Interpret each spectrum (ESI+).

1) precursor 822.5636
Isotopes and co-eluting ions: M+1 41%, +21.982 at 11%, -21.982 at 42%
[86.096, 5] [C5H12N+], [120.054, 2], [184.073, 100] [C5H15NO4P+], [639.500, 3], [822.563, 4] [C46H81NO9P+ (precursor)]
Interpretation: C46H81NO9P+; most likely C46H80NO9P as [M+H]+. No structure assigned. Elutes at 387 s. Collision energy 30.

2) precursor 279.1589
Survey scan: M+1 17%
[57.070, 3], [110.999, 2], [149.023, 100] [C8H5O3+], [208.786, 2]
Interpretation: C16H23O4+; most likely C16H22O4 as [M+H]+. No structure assigned. Likely class: Benzene and substituted derivatives. Elutes at 388 s. Collision energy 30.
Structure candidates for C16H22O4 [M+H]+, most likely first: Diisobutyl phthalate, CC(C)COC(=O)c1ccccc1C(=O)OCC(C)C, p=26%; Dibutyl phthalate, CCCCOC(=O)c1ccccc1C(=O)OCCCC, p=12%; none of these, p=62%

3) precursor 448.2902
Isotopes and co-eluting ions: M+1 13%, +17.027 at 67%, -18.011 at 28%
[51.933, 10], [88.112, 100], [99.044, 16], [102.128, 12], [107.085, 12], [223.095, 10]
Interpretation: Ranked ion formulas (unconfirmed): C22H42NO8+, score 0.82. Under C22H42NO8+: fragments: 107.085 C8H11+, 99.044 C5H7O2+. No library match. Elutes at 388 s. Collision energy 30.

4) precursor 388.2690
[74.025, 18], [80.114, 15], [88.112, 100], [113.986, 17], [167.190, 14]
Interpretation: By mass alone: 88.112 C5H14N+. Ranked ion formulas (unconfirmed): C20H38NO6+, score 0.15. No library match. The spectrum may be mixed. Elutes at 388 s. Collision energy 30.

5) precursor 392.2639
[56.994, 4], [57.070, 10] [C4H9+], [65.027, 4], [71.085, 15] [C5H11+], [88.112, 16] [C5H14N+], [92.987, 4], [99.044, 6] [C5H7O2+], [113.060, 9] [C6H9O2+], [149.023, 100] [C8H5O3+], [150.026, 41], [167.034, 9] [C8H7O4+], [168.037, 5], [225.086, 4]
Interpretation: Ion formula probably C19H38NO7+. This ion alone may not settle the call. The spectrum may be mixed. Elutes at 388 s. Collision energy 30.

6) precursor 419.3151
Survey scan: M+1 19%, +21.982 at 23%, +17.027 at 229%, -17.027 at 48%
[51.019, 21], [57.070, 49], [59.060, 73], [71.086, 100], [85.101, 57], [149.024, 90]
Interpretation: By mass alone: 85.101 C6H13+, 71.086 C5H11+, 59.060 C2H7N2+, 57.070 C4H9+. No confident formula. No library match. Elutes at 388 s. Collision energy 30.

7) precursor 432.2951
[59.060, 19], [68.904, 18], [88.112, 100] [C5H14N+], [102.128, 30] [C6H16N+], [134.953, 20], [196.016, 18], [372.210, 24], [386.300, 16]
Interpretation: Ion formula probably C22H42NO7+. A better scan would help confirm this. The spectrum may be mixed. Elutes at 388 s. Collision energy 30.

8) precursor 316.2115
[88.112, 59] [C5H14N+], [102.091, 72] [C5H12NO+], [119.901, 52], [167.172, 55], [316.212, 100] [C16H30NO5+ (precursor)]
Interpretation: Ion formula probably C16H30NO5+. The spectrum may be mixed. Elutes at 388 s. Collision energy 30.

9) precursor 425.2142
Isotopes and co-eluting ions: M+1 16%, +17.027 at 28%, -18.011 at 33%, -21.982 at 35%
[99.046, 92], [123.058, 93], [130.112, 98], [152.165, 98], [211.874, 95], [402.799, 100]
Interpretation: Ion formula probably C20H34NaO8+. This ion alone may not settle the call. Much of the strong signal is not assigned to this ion. Elutes at 389 s. Collision energy 30.

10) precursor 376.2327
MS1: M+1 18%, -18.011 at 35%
[88.112, 100] [C5H14N+], [99.044, 45] [C5H7O2+], [101.059, 34] [C5H9O2+], [165.873, 37], [192.977, 31], [346.979, 31]
Interpretation: Ion formula probably C18H34NO7+. A better scan would help confirm this. Elutes at 389 s. Collision energy 30.

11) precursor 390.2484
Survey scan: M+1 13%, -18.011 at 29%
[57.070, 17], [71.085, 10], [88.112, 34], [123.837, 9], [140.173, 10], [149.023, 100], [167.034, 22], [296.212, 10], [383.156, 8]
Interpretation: By mass alone: 88.112 C5H14N+, 71.085 C5H11+, 57.070 C4H9+. No confident formula. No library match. Elutes at 389 s. Collision energy 30.

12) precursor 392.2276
[57.070, 11] [C4H9+], [71.085, 15] [C5H11+], [88.112, 19] [C5H14N+], [97.065, 5] [C6H9O+], [99.044, 6] [C5H7O2+], [149.023, 100] [C8H5O3+], [150.026, 46], [153.981, 5], [167.034, 9] [C8H7O4+], [168.037, 5], [224.760, 4], [229.130, 5]
Interpretation: Ion formula probably C18H34NO8+. This ion alone may not settle the call. The spectrum may be mixed. Elutes at 389 s. Collision energy 30.

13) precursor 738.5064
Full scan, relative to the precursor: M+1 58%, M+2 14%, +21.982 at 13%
[86.096, 2], [184.073, 100] [C5H15NO4P+]
Interpretation: Ion formula probably C41H73NO8P+. Elutes at 389 s. Collision energy 30.

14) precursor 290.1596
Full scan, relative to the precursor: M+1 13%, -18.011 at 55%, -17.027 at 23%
[127.075, 34] [C7H11O2+], [167.105, 35] [C10H15O2+], [169.086, 100] [C9H13O3+], [227.128, 33] [C12H19O4+ loss of CH5NO2]
Interpretation: Ion formula probably C13H24NO6+. Elutes at 389 s. Collision energy 30.
Structure candidates for C13H23NO6 [M+H]+, most likely first: diethyl 2-[(2S)-4-methyl-1-nitropentan-2-yl]propanedioate, CCOC(=O)C(C(=O)OCC)C(CC(C)C)C[N+](=O)[O-], p=18%; none of these, p=82%

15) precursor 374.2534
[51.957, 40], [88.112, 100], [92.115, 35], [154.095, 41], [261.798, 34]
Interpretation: Ion formula probably C19H36NO6+. A better scan would help confirm this. Much of the strong signal is not assigned to this ion. The spectrum may be mixed. Elutes at 389 s. Collision energy 30.

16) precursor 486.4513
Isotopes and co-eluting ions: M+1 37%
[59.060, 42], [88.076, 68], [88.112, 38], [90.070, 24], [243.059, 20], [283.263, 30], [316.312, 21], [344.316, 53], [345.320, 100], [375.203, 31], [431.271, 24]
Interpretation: Ion formula probably C29H60NO4+. A better scan would help confirm this. Much of the strong signal is not assigned to this ion. Elutes at 390 s. Collision energy 30.

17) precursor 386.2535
[52.050, 18], [88.112, 100] [C5H14N+], [179.815, 18], [199.067, 22]
Interpretation: Ion formula probably C20H36NO6+. A better scan would help confirm this. The spectrum may be mixed. Elutes at 390 s. Collision energy 30.

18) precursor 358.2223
[57.966, 44], [88.112, 100] [C5H14N+], [102.128, 39] [C6H16N+], [110.067, 38]
Interpretation: Ion formula probably C18H32NO6+. This ion alone may not settle the call. The spectrum may be mixed. Elutes at 390 s. Collision energy 30.

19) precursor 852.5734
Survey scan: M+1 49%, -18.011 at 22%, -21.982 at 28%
[110.942, 3], [175.181, 2], [181.043, 2], [184.052, 4], [184.073, 100] [C5H15NO4P+], [265.168, 2]
Interpretation: Ion formula probably C47H83NO10P+. Elutes at 390 s. Collision energy 30.

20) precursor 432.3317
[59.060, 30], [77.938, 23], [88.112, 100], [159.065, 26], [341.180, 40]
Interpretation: By mass alone: 159.065 C7H11O4+, 88.112 C5H14N+, 59.060 C2H7N2+. No confident formula. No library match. The spectrum may be mixed. Elutes at 390 s. Collision energy 30.

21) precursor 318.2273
[68.100, 36], [97.065, 100] [C6H9O+], [99.044, 85] [C5H7O2+], [101.059, 58] [C5H9O2+], [113.060, 57] [C6H9O2+], [123.080, 62] [C8H11O+], [157.087, 35], [255.013, 38]
Interpretation: Ion formula probably C16H32NO5+. The spectrum may be mixed. Elutes at 390 s. Collision energy 30.

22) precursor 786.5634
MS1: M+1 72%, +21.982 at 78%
[86.097, 3], [108.892, 2], [184.073, 100] [C5H15NO4P+], [286.878, 3], [306.014, 3], [470.758, 3], [786.558, 3] [C43H81NO9P+ (precursor)]
Interpretation: C43H81NO9P+; most likely C43H80NO9P as [M+H]+. No structure assigned. Elutes at 390 s. Collision energy 30.

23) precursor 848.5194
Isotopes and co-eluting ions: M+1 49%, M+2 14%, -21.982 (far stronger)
[91.054, 2], [119.085, 2], [146.982, 51] [C2H5NaO4P+], [184.073, 6], [359.257, 3], [487.220, 5], [643.470, 6], [665.453, 100], [666.456, 12], [789.446, 17] [C45H67NaO8P+ loss of C3H9N], [848.519, 8] [C48H76NNaO8P+ (precursor)]
Interpretation: Likely the lipid PC 40:10 (C48H76NO8P, [M+Na]+). Elutes at 391 s. Collision energy 30.

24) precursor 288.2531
[88.075, 41] [C4H10NO+], [97.065, 20] [C6H9O+], [106.085, 100] [C4H12NO2+], [159.009, 20], [179.111, 19], [181.838, 19], [288.252, 37] [C16H34NO3+ (precursor)]
Interpretation: Tentatively Lauryl diethanolamide, CCCCCCCCCCCC(=O)N(CCO)CCO or a related isomer (C16H33NO3, [M+H]+). The spectrum may be mixed. Elutes at 391 s. Collision energy 30.
Structure candidates for C16H33NO3 [M+H]+, most likely first: Lauryl diethanolamide, CCCCCCCCCCCC(=O)N(CCO)CCO, p=56%; none of these, p=44%

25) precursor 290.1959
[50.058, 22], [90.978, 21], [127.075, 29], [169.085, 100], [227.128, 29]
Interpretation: Ion formula probably C14H28NO5+. A better scan would help confirm this. Much of the strong signal is not assigned to this ion. The spectrum may be mixed. Elutes at 391 s. Collision energy 30.

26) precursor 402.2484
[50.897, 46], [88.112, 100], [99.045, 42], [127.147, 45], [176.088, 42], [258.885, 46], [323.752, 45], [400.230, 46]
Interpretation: Ion formula probably C20H36NO7+. This ion alone may not settle the call. Much of the strong signal is not assigned to this ion. The spectrum may be mixed. Elutes at 391 s. Collision energy 30.

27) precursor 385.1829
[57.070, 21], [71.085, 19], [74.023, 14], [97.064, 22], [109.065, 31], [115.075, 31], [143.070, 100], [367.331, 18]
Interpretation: By mass alone: 143.070 C7H11O3+, 115.075 C6H11O2+, 109.065 C7H9O+, 97.064 C6H9O+, 71.085 C5H11+, 57.070 C4H9+. No confident formula. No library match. The spectrum may be mixed. Elutes at 391 s. Collision energy 30.

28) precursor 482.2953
[89.060, 100] [C4H9O2+], [121.163, 37], [133.086, 73] [C6H13O3+], [166.104, 38], [283.174, 53]
Interpretation: Ion formula C22H44NO10+; adduct and structure open. A better scan would help confirm this. The spectrum may be mixed. Elutes at 391 s. Collision energy 30.

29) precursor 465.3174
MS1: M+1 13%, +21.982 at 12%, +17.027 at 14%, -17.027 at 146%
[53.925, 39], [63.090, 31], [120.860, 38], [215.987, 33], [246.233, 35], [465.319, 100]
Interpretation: Ion formula probably C25H46NaO6+. A better scan would help confirm this. Much of the strong signal is not assigned to this ion. Elutes at 391 s. Collision energy 30.

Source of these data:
Organism: Caenorhabditis elegans
MS platform: Thermo Orbitrap ID-X Tribrid
Study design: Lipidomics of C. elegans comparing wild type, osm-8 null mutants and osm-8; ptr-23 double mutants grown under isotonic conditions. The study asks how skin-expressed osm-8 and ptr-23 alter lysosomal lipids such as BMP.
Method: positive mode lipidomics, C18
Genotype: osm-8(dr170) mutant
Time: day 1 adult
Material: whole worms (day 1 adults)
Medium: NGM plates with OP50, 51 mM NaCl
Study: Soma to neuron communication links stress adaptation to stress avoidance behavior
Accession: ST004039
